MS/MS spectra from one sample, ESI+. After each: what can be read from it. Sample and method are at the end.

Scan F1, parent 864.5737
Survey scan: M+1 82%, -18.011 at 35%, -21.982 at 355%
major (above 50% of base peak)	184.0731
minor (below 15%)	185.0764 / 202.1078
Ion C48H83NO10P+, likely [M+H]+ of C48H82NO10P; structure open. Likely class: Glycerophospholipids. Estimated probability 0.72. RT 414 s. CE 30.
Peaks:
  184.0731 C5H15NO4P+

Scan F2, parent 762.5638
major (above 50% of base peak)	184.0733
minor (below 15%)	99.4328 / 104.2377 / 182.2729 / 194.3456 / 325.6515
Ion C41H81NO9P+, likely [M+H]+ of C41H80NO9P; structure open. This scan alone may not settle the call. Estimated probability 0.77. The spectrum may be mixed. RT 414 s. CE 30.
Peaks:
  184.0733 C5H15NO4P+

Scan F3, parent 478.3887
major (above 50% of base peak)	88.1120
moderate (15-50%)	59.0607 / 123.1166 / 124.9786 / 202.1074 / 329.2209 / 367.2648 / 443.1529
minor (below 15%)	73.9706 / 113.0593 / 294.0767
Best ion formula, uncertain: C29H52NO4+. Estimated probability 0.65. The spectrum may be mixed. RT 414 s. CE 30.
Peaks:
  202.1074 C9H16NO4+
  123.1166 C9H15+
  113.0593 C6H9O2+
  88.1120 C5H14N+

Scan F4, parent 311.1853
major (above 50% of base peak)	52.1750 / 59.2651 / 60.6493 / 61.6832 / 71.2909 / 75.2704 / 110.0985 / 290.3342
Best ion formula, uncertain: C17H27O5+. This ion alone may not settle the call. Some main peaks are unassigned, so the spectrum may be mixed. The spectrum may be mixed. RT 414 s. CE 30.

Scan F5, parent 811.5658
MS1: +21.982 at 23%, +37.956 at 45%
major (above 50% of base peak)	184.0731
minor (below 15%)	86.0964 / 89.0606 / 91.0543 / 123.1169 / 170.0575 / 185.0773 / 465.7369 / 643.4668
Best ion formula, uncertain: C45H81NO9P+. RT 414 s. CE 30.

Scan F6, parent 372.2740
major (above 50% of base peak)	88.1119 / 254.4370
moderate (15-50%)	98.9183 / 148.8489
The ion is C20H38NO5+. This scan alone may not settle the call. Some main peaks are unassigned, so the spectrum may be mixed. The spectrum may be mixed. RT 414 s. CE 30.

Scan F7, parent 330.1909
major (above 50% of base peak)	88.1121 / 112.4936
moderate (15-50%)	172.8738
Best ion formula, uncertain: C16H28NO6+. This scan alone may not settle the call. Some main peaks are unassigned, so the spectrum may be mixed. The spectrum may be mixed. RT 414 s. CE 30.

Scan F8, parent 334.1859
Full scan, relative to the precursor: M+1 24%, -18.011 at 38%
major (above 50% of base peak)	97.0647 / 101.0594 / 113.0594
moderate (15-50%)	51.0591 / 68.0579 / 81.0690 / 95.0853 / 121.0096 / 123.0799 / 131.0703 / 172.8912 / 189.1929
Best ion formula, uncertain: C15H28NO7+. This scan alone may not settle the call. Estimated probability 0.90. RT 415 s. CE 30.
Peaks:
  131.0703 C6H11O3+
  123.0799 C8H11O+
  113.0594 C6H9O2+
  101.0594 C5H9O2+
  97.0647 C6H9O+
  95.0853 C7H11+
  81.0690 C6H9+

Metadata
Organism: Caenorhabditis elegans
MS platform: Thermo Orbitrap ID-X Tribrid
This injection: material: whole worms (day 1 adults); genotype: osm-8(dr170) ptr-23(dr180) double mutant; medium: NGM plates with OP50, 51 mM NaCl; time: day 1 adult; method: positive mode lipidomics, C18; chromatography: Reversed phase; Thermo Accucore Vanquish C18+ UHPLC (100 x 2.1mm, 1.5um)
Dataset: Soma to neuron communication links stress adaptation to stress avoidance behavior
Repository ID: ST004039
